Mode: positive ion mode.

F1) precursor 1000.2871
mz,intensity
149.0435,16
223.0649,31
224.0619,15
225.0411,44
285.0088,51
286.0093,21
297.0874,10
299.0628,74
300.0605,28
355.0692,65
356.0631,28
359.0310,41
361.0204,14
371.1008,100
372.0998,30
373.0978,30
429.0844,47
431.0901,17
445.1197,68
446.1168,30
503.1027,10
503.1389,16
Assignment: Likely siloxane background ion. A better scan would help confirm this. Confidence 0.93. RT = 789 s

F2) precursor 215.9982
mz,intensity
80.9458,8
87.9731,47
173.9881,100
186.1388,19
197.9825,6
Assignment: Ranked ion formulas (unconfirmed): C7H7ClN3OS+, score 0.09. Losses from the precursor: C2H2O to 173.9881. RT = 849 s

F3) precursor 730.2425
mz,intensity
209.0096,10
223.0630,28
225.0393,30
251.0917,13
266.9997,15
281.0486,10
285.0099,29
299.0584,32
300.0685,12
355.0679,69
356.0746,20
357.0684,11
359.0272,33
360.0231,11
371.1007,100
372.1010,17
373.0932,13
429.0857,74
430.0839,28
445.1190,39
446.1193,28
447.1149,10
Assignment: Likely siloxane background ion. Confidence 0.95. RT = 808 s

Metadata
Sample origin: Citrus sinensis
Acquired on: maXis 4G
Strain: Valencia orange
Extract: ethanol
Material: leaf
Title: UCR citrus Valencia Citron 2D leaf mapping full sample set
